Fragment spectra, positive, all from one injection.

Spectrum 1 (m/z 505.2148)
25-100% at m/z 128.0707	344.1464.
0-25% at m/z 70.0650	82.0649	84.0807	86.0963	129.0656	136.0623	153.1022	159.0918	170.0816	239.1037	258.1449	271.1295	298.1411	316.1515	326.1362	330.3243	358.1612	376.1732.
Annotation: Best ion formula, uncertain: C20H33N4O11+. (p = 0.66). Retention 2.1 min.
Fragment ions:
- m/z 358.1612 C15H24N3O7+
- m/z 271.1295 C12H19N2O5+
- m/z 258.1449 C11H20N3O4+
- m/z 170.0816 C8H12NO3+
- m/z 129.0656 C5H9N2O2+
- m/z 128.0707 C6H10NO2+
- m/z 84.0807 C5H10N+

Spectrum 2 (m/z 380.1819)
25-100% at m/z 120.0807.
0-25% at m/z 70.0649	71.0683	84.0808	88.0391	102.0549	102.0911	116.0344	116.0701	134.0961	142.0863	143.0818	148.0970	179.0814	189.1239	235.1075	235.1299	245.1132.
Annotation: C18H26N3O6+; most likely C18H25N3O6 as [M+H]+. No structure assigned. (p = 0.83). Retention 2.1 min.
Fragment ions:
- m/z 235.1075 C12H15N2O3+
- m/z 179.0814 C9H11N2O2+
- m/z 148.0970 C6H14NO3+
- m/z 120.0807 C8H10N+
- m/z 88.0391 C3H6NO2+
- m/z 70.0649 C4H8N+

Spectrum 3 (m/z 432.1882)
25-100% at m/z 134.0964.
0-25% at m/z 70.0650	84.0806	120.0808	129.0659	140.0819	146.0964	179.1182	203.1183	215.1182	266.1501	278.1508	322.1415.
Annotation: Best ion formula, uncertain: C20H26N5O6+. The call may need more than this one scan. (p = 0.67). Retention 2.1 min.
Fragment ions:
- m/z 278.1508 C16H22O4+•
- m/z 179.1182 C10H15N2O+
- m/z 134.0964 C9H12N+

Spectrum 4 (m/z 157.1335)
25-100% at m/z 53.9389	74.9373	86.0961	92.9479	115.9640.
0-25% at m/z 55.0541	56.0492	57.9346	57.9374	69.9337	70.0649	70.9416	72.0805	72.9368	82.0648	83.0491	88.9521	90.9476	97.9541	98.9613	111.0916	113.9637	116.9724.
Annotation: The ion is C8H17N2O+. A better scan would help confirm this. Some main peaks are unassigned, so the spectrum may be mixed. Retention 2.1 min.

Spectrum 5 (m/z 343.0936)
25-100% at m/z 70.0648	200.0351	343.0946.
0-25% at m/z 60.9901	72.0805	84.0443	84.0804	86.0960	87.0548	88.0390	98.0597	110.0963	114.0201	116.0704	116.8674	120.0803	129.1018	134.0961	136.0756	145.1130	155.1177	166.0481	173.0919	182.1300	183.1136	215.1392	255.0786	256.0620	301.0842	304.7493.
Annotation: Best ion formula, uncertain: C12H20N2NaO6S+. Another ion of the same compound would help confirm this. (p = 0.74). Retention 2.1 min.
Fragment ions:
- m/z 343.0946 C12H20N2NaO6S+ precursor
- m/z 301.0842 C12H17N2O5S+
- m/z 256.0620 C9H15NNaO4S+
- m/z 255.0786 C11H15N2O3S+
- m/z 215.1392 C10H19N2O3+
- m/z 200.0351 C6H11NNaO3S+
- m/z 173.0919 C7H13N2O3+
- m/z 166.0481 C6H9NNaO3+
- m/z 155.1177 C8H15N2O+
- m/z 134.0961 C9H12N+
- m/z 129.1018 C6H13N2O+
- m/z 120.0803 C8H10N+
- m/z 116.0704 C5H10NO2+
- m/z 110.0963 C7H12N+
- m/z 86.0960 C5H12N+
- m/z 84.0804 C5H10N+
- m/z 84.0443 C4H6NO+
- m/z 72.0805 C4H10N+
- m/z 70.0648 C4H8N+

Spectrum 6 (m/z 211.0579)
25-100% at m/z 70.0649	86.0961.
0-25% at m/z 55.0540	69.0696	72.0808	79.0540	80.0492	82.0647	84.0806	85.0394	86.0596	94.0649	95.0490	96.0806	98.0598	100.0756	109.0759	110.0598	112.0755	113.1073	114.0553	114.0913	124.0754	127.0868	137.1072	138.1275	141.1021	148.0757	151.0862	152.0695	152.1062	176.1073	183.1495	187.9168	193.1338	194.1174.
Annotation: No confident formula. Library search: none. Retention 2.1 min.

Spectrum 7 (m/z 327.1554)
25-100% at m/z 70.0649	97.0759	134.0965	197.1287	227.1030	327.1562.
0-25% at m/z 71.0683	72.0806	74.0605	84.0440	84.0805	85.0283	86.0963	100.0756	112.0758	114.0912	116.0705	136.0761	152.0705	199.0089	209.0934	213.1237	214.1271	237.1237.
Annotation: Best ion formula, uncertain: C15H23N2O6+. (p = 0.89). Retention 2.2 min.
Fragment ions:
- m/z 327.1562 C15H23N2O6+ precursor
- m/z 237.1237 C12H17N2O3+
- m/z 227.1030 C10H15N2O4+
- m/z 213.1237 C10H17N2O3+
- m/z 197.1287 C10H17N2O2+
- m/z 152.0705 C8H10NO2+
- m/z 136.0761 C8H10NO+
- m/z 134.0965 C9H12N+
- m/z 116.0705 C5H10NO2+
- m/z 114.0912 C6H12NO+
- m/z 112.0758 C6H10NO+
- m/z 100.0756 C5H10NO+
- m/z 97.0759 C5H9N2+
- m/z 86.0963 C5H12N+
- m/z 85.0283 C4H5O2+
- m/z 84.0805 C5H10N+
- m/z 84.0440 C4H6NO+
- m/z 74.0605 C3H8NO+
- m/z 72.0806 C4H10N+
- m/z 70.0649 C4H8N+

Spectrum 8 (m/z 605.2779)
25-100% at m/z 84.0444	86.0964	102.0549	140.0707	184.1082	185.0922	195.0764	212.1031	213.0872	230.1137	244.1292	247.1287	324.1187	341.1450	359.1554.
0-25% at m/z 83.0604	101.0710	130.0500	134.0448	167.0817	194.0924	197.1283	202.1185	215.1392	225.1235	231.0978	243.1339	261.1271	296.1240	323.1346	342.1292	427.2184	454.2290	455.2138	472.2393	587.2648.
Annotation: Best ion formula, uncertain: C24H41N6O12+. The call may need more than this one scan. (p = 0.59). Retention 2.2 min.
Fragment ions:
- m/z 587.2648 C24H39N6O11+
- m/z 455.2138 C20H31N4O8+
- m/z 342.1292 C14H20N3O7+
- m/z 324.1187 C14H18N3O6+
- m/z 323.1346 C14H19N4O5+
- m/z 296.1240 C13H18N3O5+
- m/z 261.1271 C19H17O+
- m/z 247.1287 C10H19N2O5+
- m/z 244.1292 C10H18N3O4+
- m/z 243.1339 C11H19N2O4+
- m/z 230.1137 C9H16N3O4+
- m/z 225.1235 C11H17N2O3+
- m/z 215.1392 C10H19N2O3+
- m/z 212.1031 C9H14N3O3+
- m/z 202.1185 C8H16N3O3+
- m/z 197.1283 C10H17N2O2+
- m/z 195.0764 C9H11N2O3+
- m/z 194.0924 C9H12N3O2+
- m/z 185.0922 C8H13N2O3+
- m/z 184.1082 C8H14N3O2+
- m/z 167.0817 C8H11N2O2+
- m/z 140.0707 C7H10NO2+
- m/z 134.0448 C4H8NO4+
- m/z 130.0500 C5H8NO3+
- m/z 102.0549 C4H8NO2+
- m/z 101.0710 C4H9N2O+
- m/z 86.0964 C5H12N+
- m/z 84.0444 C4H6NO+
- m/z 83.0604 C4H7N2+

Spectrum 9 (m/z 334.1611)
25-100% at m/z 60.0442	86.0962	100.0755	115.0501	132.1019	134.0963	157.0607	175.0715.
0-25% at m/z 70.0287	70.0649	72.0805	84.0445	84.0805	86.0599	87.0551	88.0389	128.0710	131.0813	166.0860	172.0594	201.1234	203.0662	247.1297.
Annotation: Tentatively Ser-Asp-Leu, CC(C)CC(NC(=O)C(CC(=O)O)NC(=O)C(N)CO)C(=O)O or a related isomer (C13H23N3O7, [M+H]+). Likely class: Polypeptides. (p = 0.51). Retention 2.2 min.
Fragment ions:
- m/z 203.0662 C7H11N2O5+
- m/z 201.1234 C9H17N2O3+
- m/z 175.0715 C6H11N2O4+
- m/z 172.0594 C7H10NO4+
- m/z 166.0860 C9H12NO2+
- m/z 157.0607 C6H9N2O3+
- m/z 134.0963 C9H12N+
- m/z 132.1019 C6H14NO2+
- m/z 131.0813 C5H11N2O2+
- m/z 128.0710 C6H10NO2+
- m/z 115.0501 C4H7N2O2+
- m/z 100.0755 C5H10NO+
- m/z 88.0389 C3H6NO2+
- m/z 87.0551 C3H7N2O+
- m/z 86.0962 C5H12N+
- m/z 86.0599 C4H8NO+
- m/z 84.0805 C5H10N+
- m/z 84.0445 C4H6NO+
- m/z 72.0805 C4H10N+
- m/z 70.0649 C4H8N+
- m/z 70.0287 C3H4NO+
- m/z 60.0442 C2H6NO+
Possible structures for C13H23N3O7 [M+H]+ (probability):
- Ser-Asp-Leu, CC(C)CC(NC(=O)C(CC(=O)O)NC(=O)C(N)CO)C(=O)O (23%)
- Ser-Asp-Ile, CCC(C)C(NC(=O)C(CC(=O)O)NC(=O)C(N)CO)C(=O)O (8%)
- other (69%)

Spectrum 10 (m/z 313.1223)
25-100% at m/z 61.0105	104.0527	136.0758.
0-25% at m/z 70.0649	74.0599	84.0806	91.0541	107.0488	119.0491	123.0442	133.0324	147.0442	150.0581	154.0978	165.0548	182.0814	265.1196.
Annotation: [M+H]+ of C14H20N2O4S; probably Methionyl-tyrosine, CSCCC(N)C(=O)NC(Cc1ccc(O)cc1)C(=O)O or a near isomer. Likely class: Carboxylic acids and derivatives. (p = 0.73). Retention 2.2 min.
Fragment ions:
- m/z 182.0814 C9H12NO3+
- m/z 165.0548 C9H9O3+
- m/z 147.0442 C9H7O2+
- m/z 136.0758 C8H10NO+
- m/z 119.0491 C8H7O+
- m/z 104.0527 C4H10NS+
- m/z 91.0541 C7H7+
- m/z 74.0599 C3H8NO+
- m/z 70.0649 C4H8N+
- m/z 61.0105 C2H5S+
Possible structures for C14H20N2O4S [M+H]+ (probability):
- Methionyl-tyrosine, CSCCC(N)C(=O)NC(Cc1ccc(O)cc1)C(=O)O (73%)
- Tyr-Met, CSCCC(NC(=O)C(N)Cc1ccc(O)cc1)C(=O)O (3%)
- other (24%)

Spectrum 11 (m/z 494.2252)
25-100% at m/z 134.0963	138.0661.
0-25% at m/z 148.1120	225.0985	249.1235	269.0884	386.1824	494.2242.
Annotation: By mass alone: 148.1120 C10H14N+, 138.0661 C6H8N3O+, 134.0963 C9H12N+. Candidate ion formulas, none certain: C22H32N5O8+ (100% of fragment height). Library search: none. Retention 2.2 min.

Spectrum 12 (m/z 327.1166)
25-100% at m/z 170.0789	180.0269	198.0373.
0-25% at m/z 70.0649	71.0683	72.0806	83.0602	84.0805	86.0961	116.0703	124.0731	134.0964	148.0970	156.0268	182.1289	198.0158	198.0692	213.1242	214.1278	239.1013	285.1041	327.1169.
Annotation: C12H20N2NaO7+; most likely C12H20N2O7 as [M+Na]+. No structure assigned. Another ion of the same compound would help confirm this. (p = 0.87). Retention 2.2 min.
Fragment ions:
- m/z 327.1169 C12H20N2NaO7+ precursor
- m/z 198.0373 C6H9NNaO5+
- m/z 180.0269 C6H7NNaO4+
- m/z 170.0789 C6H13NNaO3+
- m/z 156.0268 C4H7NNaO4+
- m/z 134.0964 C9H12N+
- m/z 124.0731 C5H11NNaO+
- m/z 86.0961 C5H12N+
- m/z 84.0805 C5H10N+
- m/z 83.0602 C4H7N2+
- m/z 70.0649 C4H8N+

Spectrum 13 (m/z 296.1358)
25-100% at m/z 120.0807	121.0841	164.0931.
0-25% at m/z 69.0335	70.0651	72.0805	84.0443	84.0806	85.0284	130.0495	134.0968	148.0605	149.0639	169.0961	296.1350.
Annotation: Tentatively n6-ethyladenosine, CCNc1ncnc2c1ncn2C1OC(CO)C(O)C1O or a related isomer (C12H17N5O4, [M+H]+). (p = 0.64). Retention 2.2 min.
Fragment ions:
- m/z 296.1350 C12H18N5O4+ precursor
- m/z 164.0931 C7H10N5+
- m/z 148.0605 C5H10NO4+
- m/z 120.0807 C8H10N+
- m/z 84.0806 C5H10N+
- m/z 84.0443 C4H6NO+
- m/z 70.0651 C4H8N+
Possible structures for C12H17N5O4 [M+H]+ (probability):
- N6,N6-Dimethyladenosine, CN(C)c1ncnc2c1ncn2C1OC(CO)C(O)C1O (16%)
- n6-ethyladenosine, CCNc1ncnc2c1ncn2C1OC(CO)C(O)C1O (3%)
- other (81%)

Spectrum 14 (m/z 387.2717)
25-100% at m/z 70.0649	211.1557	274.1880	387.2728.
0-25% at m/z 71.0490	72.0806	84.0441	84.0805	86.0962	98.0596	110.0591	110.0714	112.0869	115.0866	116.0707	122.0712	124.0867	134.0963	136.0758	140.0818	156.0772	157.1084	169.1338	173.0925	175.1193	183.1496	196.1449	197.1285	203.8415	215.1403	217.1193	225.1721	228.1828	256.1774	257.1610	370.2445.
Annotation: Tentatively Arg-Val-Ile, CCC(C)C(NC(=O)C(NC(=O)C(N)CCCN=C(N)N)C(C)C)C(=O)O or a related isomer (C17H34N6O4, [M+H]+). Likely class: Polypeptides. (p = 0.50). Retention 2.2 min.
Fragment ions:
- m/z 387.2728 C17H35N6O4+ precursor
- m/z 370.2445 C17H32N5O4+
- m/z 257.1610 C11H21N4O3+
- m/z 256.1774 C11H22N5O2+
- m/z 211.1557 C10H19N4O+
- m/z 197.1285 C10H17N2O2+
- m/z 196.1449 C10H18N3O+
- m/z 183.1496 C10H19N2O+
- m/z 175.1193 C6H15N4O2+
- m/z 169.1338 C9H17N2O+
- m/z 157.1084 C6H13N4O+
- m/z 140.0818 C6H10N3O+
- m/z 136.0758 C8H10NO+
- m/z 134.0963 C9H12N+
- m/z 116.0707 C5H10NO2+
- m/z 115.0866 C5H11N2O+
- m/z 112.0869 C5H10N3+
- m/z 86.0962 C5H12N+
- m/z 84.0805 C5H10N+
- m/z 84.0441 C4H6NO+
- m/z 72.0806 C4H10N+
- m/z 71.0490 C4H7O+
- m/z 70.0649 C4H8N+
Possible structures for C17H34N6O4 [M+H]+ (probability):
- Arg-Val-Ile, CCC(C)C(NC(=O)C(NC(=O)C(N)CCCN=C(N)N)C(C)C)C(=O)O (17%)
- Arg-Val-Leu, CC(C)CC(NC(=O)C(NC(=O)C(N)CCCN=C(N)N)C(C)C)C(=O)O (5%)
- other (78%)

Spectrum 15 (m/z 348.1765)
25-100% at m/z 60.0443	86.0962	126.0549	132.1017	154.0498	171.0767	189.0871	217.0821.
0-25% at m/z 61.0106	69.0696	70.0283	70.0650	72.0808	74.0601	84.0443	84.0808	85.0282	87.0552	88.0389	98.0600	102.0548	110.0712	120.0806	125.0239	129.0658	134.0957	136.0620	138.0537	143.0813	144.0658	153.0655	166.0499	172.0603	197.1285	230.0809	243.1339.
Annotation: Tentatively Ser-Glu-Ile, CCC(C)C(NC(=O)C(CCC(=O)O)NC(=O)C(N)CO)C(=O)O or a related isomer (C14H25N3O7, [M+H]+). Likely class: Carboxylic acids and derivatives. (p = 0.52). Retention 2.3 min.
Fragment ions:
- m/z 243.1339 C11H19N2O4+
- m/z 217.0821 C8H13N2O5+
- m/z 197.1285 C10H17N2O2+
- m/z 189.0871 C7H13N2O4+
- m/z 172.0603 C7H10NO4+
- m/z 171.0767 C7H11N2O3+
- m/z 154.0498 C7H8NO3+
- m/z 153.0655 C7H9N2O2+
- m/z 144.0658 C6H10NO3+
- m/z 134.0957 C9H12N+
- m/z 132.1017 C6H14NO2+
- m/z 126.0549 C6H8NO2+
- m/z 125.0239 C6H5O3+
- m/z 120.0806 C8H10N+
- m/z 110.0712 C5H8N3+
- m/z 102.0548 C4H8NO2+
- m/z 98.0600 C5H8NO+
- m/z 87.0552 C3H7N2O+
- m/z 86.0962 C5H12N+
- m/z 85.0282 C4H5O2+
- m/z 84.0808 C5H10N+
- m/z 84.0443 C4H6NO+
- m/z 70.0650 C4H8N+
- m/z 70.0283 C3H4NO+
- m/z 60.0443 C2H6NO+
Possible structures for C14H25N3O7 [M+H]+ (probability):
- Ser-Glu-Leu, CC(C)CC(NC(=O)C(CCC(=O)O)NC(=O)C(N)CO)C(=O)O (24%)
- Ser-Glu-Ile, CCC(C)C(NC(=O)C(CCC(=O)O)NC(=O)C(N)CO)C(=O)O (7%)
- other (69%)

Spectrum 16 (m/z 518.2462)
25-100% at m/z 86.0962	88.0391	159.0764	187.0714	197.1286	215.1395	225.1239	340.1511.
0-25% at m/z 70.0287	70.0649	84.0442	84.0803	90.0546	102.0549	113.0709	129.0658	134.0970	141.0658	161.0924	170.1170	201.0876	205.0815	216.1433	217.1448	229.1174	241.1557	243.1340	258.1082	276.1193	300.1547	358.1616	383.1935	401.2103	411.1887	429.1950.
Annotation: Best ion formula, uncertain: C21H36N5O10+. (p = 0.69). Retention 2.3 min.
Fragment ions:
- m/z 276.1193 C10H18N3O6+
- m/z 258.1082 C10H16N3O5+
- m/z 243.1340 C11H19N2O4+
- m/z 229.1174 C10H17N2O4+
- m/z 225.1239 C11H17N2O3+
- m/z 215.1395 C10H19N2O3+
- m/z 205.0815 C7H13N2O5+
- m/z 201.0876 C8H13N2O4+
- m/z 197.1286 C10H17N2O2+
- m/z 187.0714 C7H11N2O4+
- m/z 161.0924 C6H13N2O3+
- m/z 159.0764 C6H11N2O3+
- m/z 141.0658 C6H9N2O2+
- m/z 129.0658 C5H9N2O2+
- m/z 113.0709 C5H9N2O+
- m/z 102.0549 C4H8NO2+
- m/z 88.0391 C3H6NO2+
- m/z 86.0962 C5H12N+
- m/z 84.0803 C5H10N+
- m/z 84.0442 C4H6NO+
- m/z 70.0649 C4H8N+
- m/z 70.0287 C3H4NO+

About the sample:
Species: Amycolatopsis japonicum
Acquired on: Orbitrap ID-X
Preparation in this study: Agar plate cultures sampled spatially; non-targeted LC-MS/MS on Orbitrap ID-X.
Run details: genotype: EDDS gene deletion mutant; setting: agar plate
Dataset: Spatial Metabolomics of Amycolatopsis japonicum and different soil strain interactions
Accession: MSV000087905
